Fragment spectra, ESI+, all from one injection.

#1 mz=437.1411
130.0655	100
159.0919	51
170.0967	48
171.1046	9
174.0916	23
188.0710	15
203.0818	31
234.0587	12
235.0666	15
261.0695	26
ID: Small ions: 159.0919 C10H11N2+, 130.0655 C9H8N+. Observed at 1132 s.

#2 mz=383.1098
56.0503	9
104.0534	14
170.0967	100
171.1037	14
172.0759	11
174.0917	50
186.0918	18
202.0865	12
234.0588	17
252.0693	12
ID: [M+H]+ of C17H22N2O4S2; best candidate, uncertain: CSCCC(NS(=O)(=O)c1cccc2c(N(C)C)cccc12)C(=O)O. Observed at 1131 s.
Peak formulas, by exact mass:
  252.0693: C12H14NO3S+
  234.0588: C12H12NO2S+
  202.0865: C12H12NO2+
  186.0918: C12H12NO+
  172.0759: C11H10NO+
  104.0534: C4H10NS+
  56.0503: C3H6N+
Candidates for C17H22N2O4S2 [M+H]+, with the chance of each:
  CSCCC(NS(=O)(=O)c1cccc2c(N(C)C)cccc12)C(=O)O 59%
  not listed 41%

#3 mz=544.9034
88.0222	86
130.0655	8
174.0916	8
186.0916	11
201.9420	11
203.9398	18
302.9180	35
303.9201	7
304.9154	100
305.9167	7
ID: Small ions: 130.0655 C9H8N+. Observed at 1131 s.

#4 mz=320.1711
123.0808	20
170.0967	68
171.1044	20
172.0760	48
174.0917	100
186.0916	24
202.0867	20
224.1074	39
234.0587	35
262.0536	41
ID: Ion formula probably C14H26NO7+. This spectrum alone may not be enough to confirm it. Observed at 1131 s.
Peak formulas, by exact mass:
  202.0867: C12H12NO2+
  186.0916: C12H12NO+
  172.0760: C11H10NO+
  123.0808: C8H11O+

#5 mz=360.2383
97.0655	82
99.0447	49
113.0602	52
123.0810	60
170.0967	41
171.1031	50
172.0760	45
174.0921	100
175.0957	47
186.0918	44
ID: Ion formula probably C18H34NO6+. Observed at 1130 s.
Peak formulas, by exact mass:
  186.0918: C12H12NO+
  172.0760: C11H10NO+
  123.0810: C8H11O+
  113.0602: C6H9O2+
  99.0447: C5H7O2+
  97.0655: C6H9O+

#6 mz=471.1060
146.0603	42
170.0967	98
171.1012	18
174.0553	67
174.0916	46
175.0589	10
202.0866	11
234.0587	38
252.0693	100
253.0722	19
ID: Unknown. Observed at 1128 s.

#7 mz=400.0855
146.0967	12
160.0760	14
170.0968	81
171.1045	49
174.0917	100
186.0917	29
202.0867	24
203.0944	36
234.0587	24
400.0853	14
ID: Formula candidates: C20H18NO6S+ (score 0.61, explains 88%). The first would be C20H17NO6S as [M+H]+. Under C20H18NO6S+: assigned ions: 234.0587 C12H12NO2S+, 202.0867 C12H12NO2+, 186.0917 C12H12NO+, 160.0760 C10H10NO+, 146.0967 C10H12N+. Observed at 1129 s.

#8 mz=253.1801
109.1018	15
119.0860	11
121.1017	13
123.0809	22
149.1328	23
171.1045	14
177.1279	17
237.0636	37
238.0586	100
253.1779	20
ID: C15H25O3+; most likely C15H24O3 as [M+H]+. No structure assigned. Observed at 1130 s.

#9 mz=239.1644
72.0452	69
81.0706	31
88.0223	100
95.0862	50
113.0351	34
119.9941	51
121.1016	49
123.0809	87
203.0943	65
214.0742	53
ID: Ion formula probably C14H23O3+. Observed at 1128 s.
Peak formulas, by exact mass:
  123.0809: C8H11O+
  121.1016: C9H13+
  95.0862: C7H11+
  81.0706: C6H9+

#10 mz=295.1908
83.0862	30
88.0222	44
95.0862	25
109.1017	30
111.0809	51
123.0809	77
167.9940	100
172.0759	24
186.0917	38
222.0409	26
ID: Composition C17H27O4+; not identified further. Observed at 1128 s.
Peak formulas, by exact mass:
  123.0809: C8H11O+
  111.0809: C7H11O+
  109.1017: C8H13+
  95.0862: C7H11+
  83.0862: C6H11+
Candidates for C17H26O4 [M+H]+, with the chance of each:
  Phytuberin, CC(=O)OC(C)(C)C1CCC2(C)COC3(C)C=COC23C1 13%
  CC(C)CC12OC(CCC1=O)C(C)(C)C(=O)CCCC2=O 3%
  not listed 84%

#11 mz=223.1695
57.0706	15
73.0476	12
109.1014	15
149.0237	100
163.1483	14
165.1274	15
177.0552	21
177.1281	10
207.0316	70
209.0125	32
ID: Ion formula probably C14H23O2+. This spectrum alone may not be enough to confirm it. Observed at 1128 s.

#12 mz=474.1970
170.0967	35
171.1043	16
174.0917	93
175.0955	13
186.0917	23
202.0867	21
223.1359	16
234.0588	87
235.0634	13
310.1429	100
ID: Not annotated. Observed at 1131 s.

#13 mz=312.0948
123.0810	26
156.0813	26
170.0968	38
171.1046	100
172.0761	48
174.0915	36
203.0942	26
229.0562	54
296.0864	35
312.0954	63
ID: Small ions: 156.0813 C11H10N+, 123.0810 C8H11O+. Observed at 1127 s.

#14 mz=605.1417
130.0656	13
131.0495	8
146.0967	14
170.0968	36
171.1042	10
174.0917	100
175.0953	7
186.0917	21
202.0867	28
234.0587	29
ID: Small ions: 146.0967 C10H12N+, 130.0656 C9H8N+. Observed at 1131 s.

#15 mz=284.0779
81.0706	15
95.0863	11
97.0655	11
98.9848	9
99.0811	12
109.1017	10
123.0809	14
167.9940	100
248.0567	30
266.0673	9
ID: C13H18NO2S2+; most likely C13H17NO2S2 as [M+H]+. No structure assigned. Likely class: Benzothiazoles. Observed at 1130 s.
Peak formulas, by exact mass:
  266.0673: C13H16NOS2+
  248.0567: C13H14NS2+
  167.9940: C7H6NS2+
  123.0809: C8H11O+
  109.1017: C8H13+
  99.0811: C6H11O+
  97.0655: C6H9O+
  95.0863: C7H11+
  81.0706: C6H9+

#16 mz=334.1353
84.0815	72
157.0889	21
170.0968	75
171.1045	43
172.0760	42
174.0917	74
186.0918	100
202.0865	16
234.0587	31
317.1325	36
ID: Probably not a sample metabolite as such: calcium adduct ion, CaC11H26N4O3S+. Observed at 1132 s.

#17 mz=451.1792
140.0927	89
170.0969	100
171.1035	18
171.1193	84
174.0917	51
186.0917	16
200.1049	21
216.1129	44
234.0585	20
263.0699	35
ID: Unassigned. Observed at 1132 s.

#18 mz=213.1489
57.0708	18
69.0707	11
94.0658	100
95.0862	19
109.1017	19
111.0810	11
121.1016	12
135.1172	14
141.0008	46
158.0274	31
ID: Composition C12H21O3+; not identified further. Observed at 1128 s.

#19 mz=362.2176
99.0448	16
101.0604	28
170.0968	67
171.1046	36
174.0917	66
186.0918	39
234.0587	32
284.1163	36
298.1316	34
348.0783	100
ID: Small ions: 101.0604 C5H9O2+, 99.0448 C5H7O2+. Observed at 1129 s.

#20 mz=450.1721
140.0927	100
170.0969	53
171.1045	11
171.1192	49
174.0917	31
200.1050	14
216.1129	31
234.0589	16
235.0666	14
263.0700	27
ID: Unknown. Observed at 1132 s.

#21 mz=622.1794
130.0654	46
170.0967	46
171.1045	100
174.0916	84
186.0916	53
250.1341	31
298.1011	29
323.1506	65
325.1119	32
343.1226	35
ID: [M+H]+ of C30H31N5O6S2; best candidate, uncertain: CN(C)c1cccc2c(S(=O)(=O)NC(Cc3cn(S(=O)(=O)c4cccc5c(N(C)C)cccc45)cn3)C(=O)O)cccc12. Likely class: Benzene and substituted derivatives. Observed at 1127 s.
Peak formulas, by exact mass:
  343.1226: C16H23O6S+
  325.1119: C16H21O5S+
  186.0916: C12H12NO+
  130.0654: C9H8N+
Candidates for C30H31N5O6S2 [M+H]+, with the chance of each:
  CN(C)c1cccc2c(S(=O)(=O)NC(Cc3cn(S(=O)(=O)c4cccc5c(N(C)C)cccc45)cn3)C(=O)O)cccc12 69%
  not listed 31%

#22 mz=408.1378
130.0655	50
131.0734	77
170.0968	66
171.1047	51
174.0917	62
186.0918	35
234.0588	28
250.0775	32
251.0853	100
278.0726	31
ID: C22H22N3O3S+; most likely C22H21N3O3S as [M+H]+. No structure assigned. Observed at 1127 s.
Peak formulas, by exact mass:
  251.0853: C12H15N2O2S+
  250.0775: C12H14N2O2S+•
  234.0588: C12H12NO2S+
  186.0918: C12H12NO+
  131.0734: C9H9N+•
  130.0655: C9H8N+

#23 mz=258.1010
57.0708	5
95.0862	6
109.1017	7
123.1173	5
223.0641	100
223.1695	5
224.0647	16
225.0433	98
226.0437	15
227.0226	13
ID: Reads as siloxane background ion. Observed at 1127 s.

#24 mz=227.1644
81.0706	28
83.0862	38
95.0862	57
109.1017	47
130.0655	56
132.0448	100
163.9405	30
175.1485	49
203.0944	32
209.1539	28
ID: Composition C13H23O3+; not identified further. Observed at 1127 s.
Peak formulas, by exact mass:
  209.1539: C13H21O2+
  109.1017: C8H13+
  95.0862: C7H11+
  83.0862: C6H11+
  81.0706: C6H9+

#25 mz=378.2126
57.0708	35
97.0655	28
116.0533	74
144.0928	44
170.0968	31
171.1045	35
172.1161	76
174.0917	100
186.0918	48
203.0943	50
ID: Small ions: 97.0655 C6H9O+, 57.0708 C4H9+. Observed at 1128 s.

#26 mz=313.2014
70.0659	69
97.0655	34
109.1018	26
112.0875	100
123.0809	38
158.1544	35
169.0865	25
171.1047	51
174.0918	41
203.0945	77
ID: Small ions: 123.0809 C8H11O+, 112.0875 C5H10N3+, 109.1018 C8H13+, 97.0655 C6H9O+, 70.0659 C4H8N+. Observed at 1127 s.

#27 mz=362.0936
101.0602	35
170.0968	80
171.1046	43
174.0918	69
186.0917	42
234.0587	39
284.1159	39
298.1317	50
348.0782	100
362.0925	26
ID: Ion formula probably C15H16N5O4S+. Observed at 1128 s.
Peak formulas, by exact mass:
  362.0925: C15H16N5O4S+ (precursor)
  348.0782: C14H14N5O4S+
  298.1317: C15H16N5O2+
  284.1159: C14H14N5O2+
  234.0587: C12H12NO2S+
  186.0917: C12H12NO+
  101.0602: C5H9O2+
Candidates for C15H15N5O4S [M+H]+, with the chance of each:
  CN(C)c1cccc2c(S(=O)(=O)Nc3n[nH]c(C(=O)O)n3)cccc12 (in silico) 10%
  not listed 90%

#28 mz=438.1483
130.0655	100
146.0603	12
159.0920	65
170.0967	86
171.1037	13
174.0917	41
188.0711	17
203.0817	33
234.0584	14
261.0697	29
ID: [M+H]+ of C23H23N3O4S; best candidate, uncertain: CN(C)c1cccc2c(S(=O)(=O)NC(Cc3c[nH]c4ccccc34)C(=O)O)cccc12. Observed at 1129 s.
Peak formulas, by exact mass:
  261.0697: C13H13N2O2S+
  203.0817: C11H11N2O2+
  188.0711: C11H10NO2+
  159.0920: C10H11N2+
  146.0603: C9H8NO+
  130.0655: C9H8N+
Candidates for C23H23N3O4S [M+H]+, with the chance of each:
  CN(C)c1cccc2c(S(=O)(=O)NC(Cc3c[nH]c4ccccc34)C(=O)O)cccc12 59%
  not listed 41%

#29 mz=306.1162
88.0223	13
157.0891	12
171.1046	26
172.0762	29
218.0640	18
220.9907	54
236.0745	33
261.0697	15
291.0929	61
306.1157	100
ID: No annotation. Observed at 1132 s.

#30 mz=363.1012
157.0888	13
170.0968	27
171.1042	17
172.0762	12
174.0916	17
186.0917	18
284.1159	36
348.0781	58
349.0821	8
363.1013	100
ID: Ion formula probably C17H19N2O5S+. Observed at 1129 s.
Peak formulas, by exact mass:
  363.1013: C17H19N2O5S+ (precursor)
  348.0781: C16H16N2O5S+•
  284.1159: C16H16N2O3+•
  186.0917: C12H12NO+
  172.0762: C11H10NO+
  157.0888: C11H11N+•
Candidates, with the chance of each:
  CN(C)c1cccc2c(S(=O)(=O)N3C(=O)CCC3C(=O)O)cccc12 as [M+H]+ (in silico) 6%
  CN(C)c1cccc2c(S(=O)(=O)NC(CCC(=O)O)C(=O)O)cccc12 as [M+H-H2O]+ 5%
  not listed 89%

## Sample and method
Source given for the study: environmental samples
Material: fracking fluid
Method: amino acid targeted analysis
Data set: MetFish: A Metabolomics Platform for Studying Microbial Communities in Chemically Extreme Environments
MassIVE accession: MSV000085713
